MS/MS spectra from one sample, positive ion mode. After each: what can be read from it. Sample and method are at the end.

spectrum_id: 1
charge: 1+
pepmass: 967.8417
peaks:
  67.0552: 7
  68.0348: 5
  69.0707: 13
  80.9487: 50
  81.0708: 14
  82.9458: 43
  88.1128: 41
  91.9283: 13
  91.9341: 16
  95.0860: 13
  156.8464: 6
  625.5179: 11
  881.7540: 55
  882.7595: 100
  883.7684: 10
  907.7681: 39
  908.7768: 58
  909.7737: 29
Ion formula probably C61H111N2O6+. Another ion of the same compound would help confirm this. Elutes at 16.8 min.
Fragment ions: m/z 67.0552 C5H7+; m/z 69.0707 C5H9+; m/z 81.0708 C6H9+; m/z 88.1128 C5H14N+; m/z 95.0860 C7H11+; m/z 625.5179 C36H69N2O6+; m/z 881.7540 C56H99NO6+•; m/z 882.7595 C56H100NO6+; m/z 883.7684 C59H99N2O3+; m/z 907.7681 C58H101NO6+•; m/z 908.7768 C58H102NO6+; m/z 909.7737 C57H101N2O6+

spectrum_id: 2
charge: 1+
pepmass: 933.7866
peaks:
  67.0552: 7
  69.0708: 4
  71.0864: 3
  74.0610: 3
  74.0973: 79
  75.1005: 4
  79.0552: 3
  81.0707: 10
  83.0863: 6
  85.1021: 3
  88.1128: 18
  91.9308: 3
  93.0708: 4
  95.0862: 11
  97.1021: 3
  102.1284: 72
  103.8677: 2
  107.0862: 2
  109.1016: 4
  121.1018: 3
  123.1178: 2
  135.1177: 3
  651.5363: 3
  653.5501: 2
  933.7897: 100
Ion formula probably C59H106NaO6+. Some main peaks are unassigned, so the spectrum may be mixed. Elutes at 16.9 min.

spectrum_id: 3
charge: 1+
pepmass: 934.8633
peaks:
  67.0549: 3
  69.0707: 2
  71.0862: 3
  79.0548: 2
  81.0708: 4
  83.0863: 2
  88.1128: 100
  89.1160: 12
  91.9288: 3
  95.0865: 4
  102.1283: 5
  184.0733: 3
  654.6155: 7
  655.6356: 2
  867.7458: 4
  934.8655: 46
By mass alone: 102.1283 C6H16N+, 88.1128 C5H14N+. Formula: undetermined. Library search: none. Elutes at 16.7 min.

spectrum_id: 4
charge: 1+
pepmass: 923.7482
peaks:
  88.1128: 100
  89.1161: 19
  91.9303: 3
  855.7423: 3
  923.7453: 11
The ion is C57H104KO6+. Another ion of the same compound would help confirm this. Some main peaks are unassigned, so the spectrum may be mixed. Elutes at 16.8 min.

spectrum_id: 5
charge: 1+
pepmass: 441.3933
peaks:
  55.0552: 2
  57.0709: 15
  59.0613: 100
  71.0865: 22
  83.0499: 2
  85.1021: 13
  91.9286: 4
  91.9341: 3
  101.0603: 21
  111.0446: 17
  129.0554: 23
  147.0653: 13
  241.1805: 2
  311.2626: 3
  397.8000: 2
Ion C27H53O4+, likely [M+H]+ of C27H52O4; structure open. Class: Fatty Acyls. Elutes at 16.8 min.
Ranked candidates for C27H52O4 [M+H]+: CCCCCCCCCCCCCOC(=O)CCCCC(=O)OCCCCCCCC (in silico) 0.14; not listed 0.86
Fragment ions: m/z 57.0709 C4H9+; m/z 71.0865 C5H11+; m/z 85.1021 C6H13+; m/z 101.0603 C5H9O2+; m/z 111.0446 C6H7O2+; m/z 129.0554 C6H9O3+; m/z 147.0653 C6H11O4+

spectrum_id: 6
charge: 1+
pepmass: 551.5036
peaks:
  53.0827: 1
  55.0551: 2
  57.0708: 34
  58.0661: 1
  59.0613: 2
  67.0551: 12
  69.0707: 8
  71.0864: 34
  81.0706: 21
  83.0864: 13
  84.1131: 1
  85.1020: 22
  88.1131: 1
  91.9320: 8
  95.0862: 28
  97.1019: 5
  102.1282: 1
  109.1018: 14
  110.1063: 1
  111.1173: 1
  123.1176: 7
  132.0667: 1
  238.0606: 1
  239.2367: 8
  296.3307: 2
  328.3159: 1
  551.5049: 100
Ion formula probably C35H67O4+. Elutes at 16.8 min.
Fragment ions: m/z 55.0551 C4H7+; m/z 57.0708 C4H9+; m/z 67.0551 C5H7+; m/z 69.0707 C5H9+; m/z 71.0864 C5H11+; m/z 81.0706 C6H9+; m/z 83.0864 C6H11+; m/z 85.1020 C6H13+; m/z 95.0862 C7H11+; m/z 97.1019 C7H13+; m/z 109.1018 C8H13+; m/z 123.1176 C9H15+; m/z 239.2367 C16H31O+; m/z 551.5049 C35H67O4+ precursor

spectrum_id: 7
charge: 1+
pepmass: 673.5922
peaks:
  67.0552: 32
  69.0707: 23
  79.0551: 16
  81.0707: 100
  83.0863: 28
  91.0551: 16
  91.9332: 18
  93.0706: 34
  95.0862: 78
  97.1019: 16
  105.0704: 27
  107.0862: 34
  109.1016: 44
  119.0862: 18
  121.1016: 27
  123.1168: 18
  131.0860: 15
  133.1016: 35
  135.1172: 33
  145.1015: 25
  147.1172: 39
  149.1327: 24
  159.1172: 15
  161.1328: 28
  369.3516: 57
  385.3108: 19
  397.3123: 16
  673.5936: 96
Probably CE 20:4, C47H76O2, as [M+H]+. Elutes at 16.7 min.
Fragment ions: m/z 67.0552 C5H7+; m/z 69.0707 C5H9+; m/z 79.0551 C6H7+; m/z 81.0707 C6H9+; m/z 83.0863 C6H11+; m/z 91.0551 C7H7+; m/z 93.0706 C7H9+; m/z 95.0862 C7H11+; m/z 97.1019 C7H13+; m/z 105.0704 C8H9+; m/z 107.0862 C8H11+; m/z 109.1016 C8H13+; m/z 119.0862 C9H11+; m/z 121.1016 C9H13+; m/z 123.1168 C9H15+; m/z 131.0860 C10H11+; m/z 133.1016 C10H13+; m/z 135.1172 C10H15+; m/z 145.1015 C11H13+; m/z 147.1172 C11H15+; m/z 149.1327 C11H17+; m/z 159.1172 C12H15+; m/z 161.1328 C12H17+; m/z 369.3516 C27H45+; m/z 385.3108 C26H41O2+; m/z 397.3123 C27H41O2+; m/z 673.5936 C47H77O2+ precursor

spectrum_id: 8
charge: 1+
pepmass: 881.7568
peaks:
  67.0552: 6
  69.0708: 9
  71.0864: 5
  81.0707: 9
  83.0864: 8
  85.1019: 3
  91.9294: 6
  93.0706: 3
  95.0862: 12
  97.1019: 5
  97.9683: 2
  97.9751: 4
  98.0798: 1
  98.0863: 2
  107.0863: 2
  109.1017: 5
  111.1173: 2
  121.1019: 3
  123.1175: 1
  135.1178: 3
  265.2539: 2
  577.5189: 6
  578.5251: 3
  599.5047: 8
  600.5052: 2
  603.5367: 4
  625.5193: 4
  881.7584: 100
Ion C55H102NaO6+, likely [M+Na]+ of C55H102O6; structure open. Class: Glycerolipids. Elutes at 16.8 min.
Fragment ions: m/z 67.0552 C5H7+; m/z 69.0708 C5H9+; m/z 71.0864 C5H11+; m/z 81.0707 C6H9+; m/z 83.0864 C6H11+; m/z 85.1019 C6H13+; m/z 93.0706 C7H9+; m/z 95.0862 C7H11+; m/z 97.1019 C7H13+; m/z 107.0863 C8H11+; m/z 109.1017 C8H13+; m/z 111.1173 C8H15+; m/z 121.1019 C9H13+; m/z 123.1175 C9H15+; m/z 135.1178 C10H15+; m/z 265.2539 C18H33O+; m/z 625.5193 C39H70NaO4+; m/z 881.7584 C55H102NaO6+ precursor

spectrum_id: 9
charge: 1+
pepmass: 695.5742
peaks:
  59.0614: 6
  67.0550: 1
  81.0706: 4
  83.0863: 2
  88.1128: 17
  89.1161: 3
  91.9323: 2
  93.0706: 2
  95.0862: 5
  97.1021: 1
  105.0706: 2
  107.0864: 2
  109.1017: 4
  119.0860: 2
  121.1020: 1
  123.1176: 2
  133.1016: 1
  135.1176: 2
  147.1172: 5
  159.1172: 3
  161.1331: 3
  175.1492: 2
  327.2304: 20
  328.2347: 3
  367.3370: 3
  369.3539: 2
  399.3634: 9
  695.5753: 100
A weak lead: CE 20:4, C47H76O2, [M+Na]+. Elutes at 16.7 min.
Fragment ions: m/z 67.0550 C5H7+; m/z 81.0706 C6H9+; m/z 83.0863 C6H11+; m/z 93.0706 C7H9+; m/z 95.0862 C7H11+; m/z 97.1021 C7H13+; m/z 105.0706 C8H9+; m/z 107.0864 C8H11+; m/z 109.1017 C8H13+; m/z 119.0860 C9H11+; m/z 121.1020 C9H13+; m/z 123.1176 C9H15+; m/z 133.1016 C10H13+; m/z 135.1176 C10H15+; m/z 147.1172 C11H15+; m/z 159.1172 C12H15+; m/z 161.1331 C12H17+; m/z 175.1492 C13H19+; m/z 327.2304 C20H32NaO2+; m/z 695.5753 C47H76NaO2+ precursor

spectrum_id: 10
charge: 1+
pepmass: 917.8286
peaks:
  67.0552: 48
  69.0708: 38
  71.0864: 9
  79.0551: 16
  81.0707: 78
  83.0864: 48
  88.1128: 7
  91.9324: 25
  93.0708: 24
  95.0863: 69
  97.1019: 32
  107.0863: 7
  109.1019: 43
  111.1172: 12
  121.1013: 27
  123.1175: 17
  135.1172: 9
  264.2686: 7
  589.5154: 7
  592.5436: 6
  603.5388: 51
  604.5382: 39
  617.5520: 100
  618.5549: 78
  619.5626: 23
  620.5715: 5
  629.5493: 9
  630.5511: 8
Ion formula probably C57H109N2O6+. Another ion of the same compound would help confirm this. Elutes at 16.9 min.
Fragment ions: m/z 67.0552 C5H7+; m/z 69.0708 C5H9+; m/z 71.0864 C5H11+; m/z 79.0551 C6H7+; m/z 81.0707 C6H9+; m/z 83.0864 C6H11+; m/z 88.1128 C5H14N+; m/z 93.0708 C7H9+; m/z 95.0863 C7H11+; m/z 97.1019 C7H13+; m/z 107.0863 C8H11+; m/z 109.1019 C8H13+; m/z 111.1172 C8H15+; m/z 121.1013 C9H13+; m/z 123.1175 C9H15+; m/z 135.1172 C10H15+; m/z 264.2686 C18H34N+; m/z 589.5154 C33H69N2O6+; m/z 619.5626 C35H75N2O6+; m/z 629.5493 C36H73N2O6+; m/z 630.5511 C40H72NO4+

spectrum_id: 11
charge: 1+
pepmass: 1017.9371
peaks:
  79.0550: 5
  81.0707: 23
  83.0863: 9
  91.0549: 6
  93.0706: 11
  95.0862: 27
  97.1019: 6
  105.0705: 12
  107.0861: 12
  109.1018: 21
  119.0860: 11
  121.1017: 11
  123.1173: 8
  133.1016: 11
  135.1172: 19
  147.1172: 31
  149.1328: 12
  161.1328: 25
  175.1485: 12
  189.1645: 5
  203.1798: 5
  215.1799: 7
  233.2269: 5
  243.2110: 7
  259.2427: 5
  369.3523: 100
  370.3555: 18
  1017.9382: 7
By mass alone: 149.1328 C11H17+, 147.1172 C11H15+, 135.1172 C10H15+, 133.1016 C10H13+, 123.1173 C9H15+, 121.1017 C9H13+, 119.0860 C9H11+, 109.1018 C8H13+, 107.0861 C8H11+, 105.0705 C8H9+, 97.1019 C7H13+, 95.0862 C7H11+, 93.0706 C7H9+, 91.0549 C7H7+, 83.0863 C6H11+, 81.0707 C6H9+, 79.0550 C6H7+. Formula: undetermined. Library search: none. Elutes at 16.9 min.

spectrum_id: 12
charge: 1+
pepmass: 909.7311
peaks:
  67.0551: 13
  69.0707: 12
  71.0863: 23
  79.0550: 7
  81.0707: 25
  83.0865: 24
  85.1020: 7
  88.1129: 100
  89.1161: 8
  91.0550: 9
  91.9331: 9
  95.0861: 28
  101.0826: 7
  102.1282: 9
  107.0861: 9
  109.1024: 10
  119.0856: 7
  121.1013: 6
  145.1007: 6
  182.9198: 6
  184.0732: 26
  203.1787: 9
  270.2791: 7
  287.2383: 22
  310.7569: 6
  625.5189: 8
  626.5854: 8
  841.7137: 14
The ion is C56H102KO6+. Class: Glycerolipids. Another ion of the same compound would help confirm this. Elutes at 16.7 min.
Fragment ions: m/z 67.0551 C5H7+; m/z 69.0707 C5H9+; m/z 71.0863 C5H11+; m/z 79.0550 C6H7+; m/z 81.0707 C6H9+; m/z 83.0865 C6H11+; m/z 85.1020 C6H13+; m/z 91.0550 C7H7+; m/z 95.0861 C7H11+; m/z 107.0861 C8H11+; m/z 109.1024 C8H13+; m/z 119.0856 C9H11+; m/z 121.1013 C9H13+; m/z 287.2383 C20H31O+; m/z 841.7137 C52H98KO5+

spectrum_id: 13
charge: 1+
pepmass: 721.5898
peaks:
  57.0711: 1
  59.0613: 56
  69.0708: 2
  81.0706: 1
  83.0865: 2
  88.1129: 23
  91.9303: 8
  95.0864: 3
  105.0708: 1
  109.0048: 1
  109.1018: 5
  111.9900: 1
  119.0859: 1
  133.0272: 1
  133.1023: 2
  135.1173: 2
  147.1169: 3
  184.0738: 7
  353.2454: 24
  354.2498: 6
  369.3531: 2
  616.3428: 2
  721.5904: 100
Ion formula probably C49H78NaO2+. Elutes at 16.9 min.

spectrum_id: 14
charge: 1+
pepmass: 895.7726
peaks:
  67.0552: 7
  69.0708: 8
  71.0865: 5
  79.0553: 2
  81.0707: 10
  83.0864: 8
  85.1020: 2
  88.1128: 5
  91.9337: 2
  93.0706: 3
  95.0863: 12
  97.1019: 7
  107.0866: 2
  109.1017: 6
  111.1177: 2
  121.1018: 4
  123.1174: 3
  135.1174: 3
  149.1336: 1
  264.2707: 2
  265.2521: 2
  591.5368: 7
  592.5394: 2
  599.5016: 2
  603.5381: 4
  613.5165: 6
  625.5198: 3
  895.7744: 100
Ion formula probably C56H104NaO6+. Elutes at 16.9 min.
Fragment ions: m/z 67.0552 C5H7+; m/z 69.0708 C5H9+; m/z 71.0865 C5H11+; m/z 79.0553 C6H7+; m/z 81.0707 C6H9+; m/z 83.0864 C6H11+; m/z 85.1020 C6H13+; m/z 93.0706 C7H9+; m/z 95.0863 C7H11+; m/z 97.1019 C7H13+; m/z 107.0866 C8H11+; m/z 109.1017 C8H13+; m/z 111.1177 C8H15+; m/z 121.1018 C9H13+; m/z 123.1174 C9H15+; m/z 135.1174 C10H15+; m/z 149.1336 C11H17+; m/z 265.2521 C16H34NaO+; m/z 599.5016 C37H68NaO4+; m/z 613.5165 C38H70NaO4+; m/z 625.5198 C39H70NaO4+; m/z 895.7744 C56H104NaO6+ precursor

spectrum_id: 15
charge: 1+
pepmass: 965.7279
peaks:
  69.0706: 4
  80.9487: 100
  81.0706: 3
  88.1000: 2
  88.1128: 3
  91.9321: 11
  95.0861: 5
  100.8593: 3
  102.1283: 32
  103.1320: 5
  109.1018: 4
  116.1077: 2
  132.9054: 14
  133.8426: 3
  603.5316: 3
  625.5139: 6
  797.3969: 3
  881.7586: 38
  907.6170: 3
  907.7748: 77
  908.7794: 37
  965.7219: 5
By mass alone: 102.1283 C6H16N+, 95.0861 C7H11+. Formula: undetermined. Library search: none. Elutes at 16.9 min.

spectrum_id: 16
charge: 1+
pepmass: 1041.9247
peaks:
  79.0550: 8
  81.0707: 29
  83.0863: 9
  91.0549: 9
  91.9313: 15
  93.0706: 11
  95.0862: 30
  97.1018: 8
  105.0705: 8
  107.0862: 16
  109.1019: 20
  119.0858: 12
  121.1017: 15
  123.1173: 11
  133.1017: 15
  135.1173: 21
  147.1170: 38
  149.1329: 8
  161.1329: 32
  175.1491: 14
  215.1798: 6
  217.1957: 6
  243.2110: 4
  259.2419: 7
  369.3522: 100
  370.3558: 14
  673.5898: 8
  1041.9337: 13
By mass alone: 161.1329 C12H17+, 149.1329 C11H17+, 135.1173 C10H15+, 133.1017 C10H13+, 123.1173 C9H15+, 121.1017 C9H13+, 119.0858 C9H11+, 109.1019 C8H13+, 107.0862 C8H11+, 105.0705 C8H9+, 97.1018 C7H13+, 95.0862 C7H11+, 93.0706 C7H9+, 91.0549 C7H7+, 83.0863 C6H11+, 81.0707 C6H9+, 79.0550 C6H7+. Formula: undetermined. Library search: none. Elutes at 16.8 min.

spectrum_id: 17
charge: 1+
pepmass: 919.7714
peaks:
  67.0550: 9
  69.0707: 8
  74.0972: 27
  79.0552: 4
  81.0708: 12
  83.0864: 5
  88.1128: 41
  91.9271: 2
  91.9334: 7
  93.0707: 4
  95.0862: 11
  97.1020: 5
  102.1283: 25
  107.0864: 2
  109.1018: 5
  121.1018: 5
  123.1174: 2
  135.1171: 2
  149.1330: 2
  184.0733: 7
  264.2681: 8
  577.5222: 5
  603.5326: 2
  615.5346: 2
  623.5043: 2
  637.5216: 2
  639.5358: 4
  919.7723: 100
The ion is C58H104NaO6+. Another ion of the same compound would help confirm this. Elutes at 16.7 min.

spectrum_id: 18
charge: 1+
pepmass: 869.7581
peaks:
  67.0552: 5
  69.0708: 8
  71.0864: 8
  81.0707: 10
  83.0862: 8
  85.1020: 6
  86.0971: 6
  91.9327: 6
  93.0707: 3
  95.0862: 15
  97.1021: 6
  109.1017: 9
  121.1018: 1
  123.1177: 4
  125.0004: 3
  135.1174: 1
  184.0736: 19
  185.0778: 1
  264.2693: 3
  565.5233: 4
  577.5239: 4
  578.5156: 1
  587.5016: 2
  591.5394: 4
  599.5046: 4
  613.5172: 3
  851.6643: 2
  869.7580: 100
By mass alone: 135.1174 C10H15+, 123.1177 C9H15+, 121.1018 C9H13+, 109.1017 C8H13+, 97.1021 C7H13+, 95.0862 C7H11+, 93.0707 C7H9+, 86.0971 C5H12N+, 85.1020 C6H13+, 83.0862 C6H11+, 81.0707 C6H9+, 71.0864 C5H11+, 69.0708 C5H9+, 67.0552 C5H7+. Formula: undetermined. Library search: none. Elutes at 16.9 min.

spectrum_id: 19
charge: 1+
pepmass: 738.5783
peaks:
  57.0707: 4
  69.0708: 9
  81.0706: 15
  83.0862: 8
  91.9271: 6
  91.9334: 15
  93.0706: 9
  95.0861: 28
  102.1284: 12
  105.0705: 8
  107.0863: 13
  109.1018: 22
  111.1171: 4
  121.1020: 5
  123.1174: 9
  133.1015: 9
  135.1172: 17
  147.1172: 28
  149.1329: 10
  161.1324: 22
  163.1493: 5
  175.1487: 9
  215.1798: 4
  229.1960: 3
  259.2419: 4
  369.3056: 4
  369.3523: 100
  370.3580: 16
By mass alone: 149.1329 C11H17+, 147.1172 C11H15+, 135.1172 C10H15+, 133.1015 C10H13+, 123.1174 C9H15+, 109.1018 C8H13+, 107.0863 C8H11+, 105.0705 C8H9+, 102.1284 C6H16N+, 95.0861 C7H11+, 93.0706 C7H9+, 83.0862 C6H11+, 81.0706 C6H9+, 69.0708 C5H9+. Formula: undetermined. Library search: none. Elutes at 16.9 min.

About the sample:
Species: Homo sapiens
MS platform: Q-Exactive
Study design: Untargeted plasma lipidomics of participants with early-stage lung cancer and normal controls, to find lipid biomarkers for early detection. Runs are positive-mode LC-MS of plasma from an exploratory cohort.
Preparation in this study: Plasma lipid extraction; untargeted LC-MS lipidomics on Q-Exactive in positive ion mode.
Material: plasma
Method: positive mode LC-MS, Q-Exactive
Clinical group: early-stage lung cancer
Data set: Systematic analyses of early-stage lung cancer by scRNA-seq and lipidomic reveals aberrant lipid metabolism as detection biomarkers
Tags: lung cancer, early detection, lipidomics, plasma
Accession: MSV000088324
